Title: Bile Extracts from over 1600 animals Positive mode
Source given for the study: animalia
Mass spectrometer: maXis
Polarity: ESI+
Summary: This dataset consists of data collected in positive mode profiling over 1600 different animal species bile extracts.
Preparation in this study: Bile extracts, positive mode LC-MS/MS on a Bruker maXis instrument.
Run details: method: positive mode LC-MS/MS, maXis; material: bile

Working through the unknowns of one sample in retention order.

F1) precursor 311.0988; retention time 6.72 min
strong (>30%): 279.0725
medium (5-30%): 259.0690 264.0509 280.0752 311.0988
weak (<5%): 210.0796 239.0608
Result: Tentatively COC(=O)c1cccnc1Nc1cccc(C(F)(F)F)c1C (C15H13F3N2O2, [M+H]+).
Possible structures for C15H13F3N2O2 [M+H]+ (probability): 0.70 COC(=O)c1cccnc1Nc1cccc(C(F)(F)F)c1C; 0.30 none of these
Annotated peaks: 279.0725: C14H10F3N2O+; 311.0988: precursor

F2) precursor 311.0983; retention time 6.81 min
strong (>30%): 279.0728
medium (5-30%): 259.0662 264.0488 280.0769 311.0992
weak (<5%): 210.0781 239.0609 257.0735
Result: Mass differences fit CH4O to 279.0728. Tentative formulas, best first: C18H13F2N2O+ (score 0.08, explains 70%). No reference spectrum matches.

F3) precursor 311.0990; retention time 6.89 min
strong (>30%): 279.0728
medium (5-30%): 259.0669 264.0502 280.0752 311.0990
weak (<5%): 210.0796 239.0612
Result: Tentatively COC(=O)c1cccnc1Nc1cccc(C(F)(F)F)c1C (C15H13F3N2O2, [M+H]+).
Possible structures for C15H13F3N2O2 [M+H]+ (probability): 0.70 COC(=O)c1cccnc1Nc1cccc(C(F)(F)F)c1C; 0.30 none of these
Annotated peaks: 259.0669: C14H9F2N2O+; 264.0502: C13H7F3N2O+•; 279.0728: C14H10F3N2O+; 311.0990: precursor

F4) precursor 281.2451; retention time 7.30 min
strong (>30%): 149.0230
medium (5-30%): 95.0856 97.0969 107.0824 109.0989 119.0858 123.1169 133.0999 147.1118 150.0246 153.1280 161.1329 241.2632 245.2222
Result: Ion formula C18H33O2+; adduct and structure open. A better scan would help confirm this. Some main peaks are unassigned, so the spectrum may be mixed.

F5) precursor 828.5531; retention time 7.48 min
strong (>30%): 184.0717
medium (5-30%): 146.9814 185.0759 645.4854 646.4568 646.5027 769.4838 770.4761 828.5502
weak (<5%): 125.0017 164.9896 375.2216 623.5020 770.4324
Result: Ion formula probably C46H80NNaO8P+.

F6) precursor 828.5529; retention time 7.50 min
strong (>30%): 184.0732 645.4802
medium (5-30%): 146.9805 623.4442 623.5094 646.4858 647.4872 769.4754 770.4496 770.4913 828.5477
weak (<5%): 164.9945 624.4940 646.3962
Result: Ion formula probably C46H80NNaO8P+. Class: Glycerophospholipids.
Annotated peaks: 769.4754: C43H71NaO8P+; 828.5477: precursor

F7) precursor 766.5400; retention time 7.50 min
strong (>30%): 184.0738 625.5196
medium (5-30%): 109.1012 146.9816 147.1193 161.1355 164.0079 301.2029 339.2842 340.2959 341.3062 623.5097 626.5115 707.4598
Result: Ion formula probably C43H77NO8P+. Class: Glycerophospholipids. A better scan would help confirm this.
Annotated peaks: 109.1012: C8H13+; 184.0738: C5H15NO4P+; 301.2029: C19H27NO2+•; 341.3062: C21H41O3+; 625.5196: C41H69O4+

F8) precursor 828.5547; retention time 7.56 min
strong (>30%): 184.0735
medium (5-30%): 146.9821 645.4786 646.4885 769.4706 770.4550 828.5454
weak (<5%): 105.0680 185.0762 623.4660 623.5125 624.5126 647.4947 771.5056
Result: Ion formula probably C46H80NNaO8P+. Class: Glycerophospholipids.
Annotated peaks: 146.9821: C2H5NaO4P+; 828.5454: precursor

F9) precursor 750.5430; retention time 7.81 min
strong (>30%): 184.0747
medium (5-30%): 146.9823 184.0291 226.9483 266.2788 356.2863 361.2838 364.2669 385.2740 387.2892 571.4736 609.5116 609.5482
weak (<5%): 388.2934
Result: Ion formula probably C43H77NO7P+. Class: Glycerophospholipids.
Annotated peaks: 184.0747: C12H10NO+; 385.2740: C25H37O3+; 387.2892: C25H39O3+; 571.4736: C37H63O4+

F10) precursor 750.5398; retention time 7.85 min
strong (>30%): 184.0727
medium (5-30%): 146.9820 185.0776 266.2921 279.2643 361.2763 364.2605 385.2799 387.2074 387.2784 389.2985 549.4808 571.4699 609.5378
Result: Ion formula probably C43H77NO7P+. Class: Glycerophospholipids.
Annotated peaks: 184.0727: C5H15NO4P+; 364.2605: C18H39NO4P+; 387.2074: C23H32O3P+; 387.2784: C24H37NO3+•; 571.4699: C37H63O4+; 609.5378: C38H74O3P+

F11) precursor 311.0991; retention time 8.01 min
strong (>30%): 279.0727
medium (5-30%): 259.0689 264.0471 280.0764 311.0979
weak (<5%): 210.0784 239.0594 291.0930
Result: Tentatively COC(=O)c1cccnc1Nc1cccc(C(F)(F)F)c1C (C15H13F3N2O2, [M+H]+).
Possible structures for C15H13F3N2O2 [M+H]+ (probability): 0.70 COC(=O)c1cccnc1Nc1cccc(C(F)(F)F)c1C; 0.30 none of these
Annotated peaks: 279.0727: C14H10F3N2O+; 311.0979: precursor

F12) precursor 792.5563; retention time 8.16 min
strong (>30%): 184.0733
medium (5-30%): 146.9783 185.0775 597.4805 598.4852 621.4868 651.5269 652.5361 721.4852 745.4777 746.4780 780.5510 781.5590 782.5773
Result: Ion formula probably C45H79NO8P+.
Annotated peaks: 184.0733: C5H15NO4P+; 598.4852: C38H64NO4+

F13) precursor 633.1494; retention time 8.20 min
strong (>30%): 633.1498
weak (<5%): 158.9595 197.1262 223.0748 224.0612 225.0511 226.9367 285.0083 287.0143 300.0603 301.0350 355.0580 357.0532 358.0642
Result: Reads as siloxane background ion. A better scan would help confirm this.

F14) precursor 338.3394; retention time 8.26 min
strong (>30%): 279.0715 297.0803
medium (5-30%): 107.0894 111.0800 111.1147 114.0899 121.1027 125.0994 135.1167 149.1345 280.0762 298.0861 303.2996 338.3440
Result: Ion formula probably C22H44NO+. A better scan would help confirm this. Some main peaks are unassigned, so the spectrum may be mixed.

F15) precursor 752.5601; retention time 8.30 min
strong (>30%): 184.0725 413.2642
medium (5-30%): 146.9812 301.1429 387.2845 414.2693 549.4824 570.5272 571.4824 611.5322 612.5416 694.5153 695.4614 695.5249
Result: Ion formula probably C43H79NO7P+. Class: Glycerophospholipids. A better scan would help confirm this.
Annotated peaks: 184.0725: C5H15NO4P+; 301.1429: C18H21O4+; 413.2642: C19H42O7P+; 570.5272: C38H68NO2+; 571.4824: C34H68O4P+; 694.5153: C40H73NO6P+

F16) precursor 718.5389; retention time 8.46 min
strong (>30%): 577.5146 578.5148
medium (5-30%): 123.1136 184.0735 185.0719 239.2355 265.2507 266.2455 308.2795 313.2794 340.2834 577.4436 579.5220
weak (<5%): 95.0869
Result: Ion formula C39H77NO8P+; adduct and structure open. A better scan would help confirm this.

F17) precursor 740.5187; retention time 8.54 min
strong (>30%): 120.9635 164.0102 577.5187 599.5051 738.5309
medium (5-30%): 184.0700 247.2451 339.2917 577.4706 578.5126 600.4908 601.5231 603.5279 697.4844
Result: Ion formula probably C39H76NNaO8P+. Class: Glycerophospholipids.
Annotated peaks: 339.2917: C24H37N+•; 577.4706: C34H67NaO3P+

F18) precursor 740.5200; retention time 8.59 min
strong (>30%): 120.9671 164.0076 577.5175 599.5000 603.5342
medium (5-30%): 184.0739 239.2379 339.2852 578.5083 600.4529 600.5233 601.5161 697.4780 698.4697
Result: Ion formula probably C39H76NNaO8P+. Class: Glycerophospholipids.
Annotated peaks: 164.0076: C2H8NNaO4P+; 239.2379: C16H31O+; 339.2852: C19H40NaO3+; 599.5000: C37H68NaO4+; 600.4529: C37H63NO3P+; 601.5161: C37H70NaO4+; 603.5342: C37H72NaO4+; 697.4780: C37H71NaO8P+; 698.4697: C36H70NNaO8P+

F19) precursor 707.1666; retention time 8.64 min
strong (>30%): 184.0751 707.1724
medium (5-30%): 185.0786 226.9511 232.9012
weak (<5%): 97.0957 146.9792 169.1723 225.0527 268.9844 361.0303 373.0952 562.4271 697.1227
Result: Reads as siloxane background ion. A better scan would help confirm this.

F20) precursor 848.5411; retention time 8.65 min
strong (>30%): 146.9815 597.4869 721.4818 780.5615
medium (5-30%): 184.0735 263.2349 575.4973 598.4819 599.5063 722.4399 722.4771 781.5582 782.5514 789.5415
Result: Ion formula probably C45H80NNaO10P+. Another ion of the same compound would help confirm this.
Annotated peaks: 146.9815: C2H5NaO4P+; 263.2349: C16H32NaO+; 721.4818: C41H70O8P+; 722.4771: C40H69NO8P+; 781.5582: C44H80NO8P+•; 789.5415: C44H79NaO8P+

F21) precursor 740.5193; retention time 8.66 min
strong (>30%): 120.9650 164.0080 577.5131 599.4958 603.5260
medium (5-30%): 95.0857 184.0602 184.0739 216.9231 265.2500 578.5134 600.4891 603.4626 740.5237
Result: Ion formula probably C39H76NNaO8P+. Class: Glycerophospholipids.
Annotated peaks: 95.0857: C7H11+; 164.0080: C2H8NNaO4P+; 184.0602: C8H10NO4+; 265.2500: C16H34NaO+; 740.5237: precursor

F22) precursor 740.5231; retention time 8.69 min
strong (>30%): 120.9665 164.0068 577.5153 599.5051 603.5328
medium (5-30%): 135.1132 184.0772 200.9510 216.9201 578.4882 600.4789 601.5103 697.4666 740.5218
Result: Ion formula probably C41H75NO8P+. A better scan would help confirm this.

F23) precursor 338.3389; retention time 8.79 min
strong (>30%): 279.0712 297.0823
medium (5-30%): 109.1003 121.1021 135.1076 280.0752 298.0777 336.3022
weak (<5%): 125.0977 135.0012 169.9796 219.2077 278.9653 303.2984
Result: Ion formula probably C22H44NO+. A better scan would help confirm this. Some main peaks are unassigned, so the spectrum may be mixed.

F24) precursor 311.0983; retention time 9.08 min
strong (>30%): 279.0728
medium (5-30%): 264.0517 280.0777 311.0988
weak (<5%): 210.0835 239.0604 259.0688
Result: Tentatively COC(=O)c1cccnc1Nc1cccc(C(F)(F)F)c1C (C15H13F3N2O2, [M+H]+).
Possible structures for C15H13F3N2O2 [M+H]+ (probability): 0.70 COC(=O)c1cccnc1Nc1cccc(C(F)(F)F)c1C; 0.30 none of these
Annotated peaks: 279.0728: C14H10F3N2O+; 311.0988: precursor

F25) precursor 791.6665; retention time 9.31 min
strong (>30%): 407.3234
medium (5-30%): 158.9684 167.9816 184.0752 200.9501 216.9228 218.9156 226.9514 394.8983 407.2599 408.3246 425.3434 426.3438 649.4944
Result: Ion formula C54H88NaO2+; adduct and structure open. A better scan would help confirm this. Some main peaks are unassigned, so the spectrum may be mixed.

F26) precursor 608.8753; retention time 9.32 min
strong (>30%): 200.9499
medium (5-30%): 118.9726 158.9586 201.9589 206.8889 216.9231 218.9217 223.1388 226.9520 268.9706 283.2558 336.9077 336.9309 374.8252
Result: Reads as inorganic or metal-containing ion.

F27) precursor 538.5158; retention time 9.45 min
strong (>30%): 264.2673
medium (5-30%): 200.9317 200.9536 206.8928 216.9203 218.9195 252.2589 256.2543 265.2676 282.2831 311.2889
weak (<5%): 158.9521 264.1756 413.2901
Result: Tentatively the lipid Cer 34:1;O2 (C34H67NO3, [M+H]+). A better scan would help confirm this.
Annotated peaks: 264.2673: C18H34N+

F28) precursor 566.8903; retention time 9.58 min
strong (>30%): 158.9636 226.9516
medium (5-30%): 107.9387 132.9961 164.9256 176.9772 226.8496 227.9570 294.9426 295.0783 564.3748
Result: Reads as inorganic or metal-containing ion.

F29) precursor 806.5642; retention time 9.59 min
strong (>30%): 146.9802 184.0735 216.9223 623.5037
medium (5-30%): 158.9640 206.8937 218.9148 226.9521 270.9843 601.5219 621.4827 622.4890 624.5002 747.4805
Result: Tentatively the lipid PC 38:6 (C46H80NO8P, [M+H]+).
Annotated peaks: 184.0735: C5H15NO4P+; 621.4827: C34H70O7P+; 624.5002: C40H66NO4+
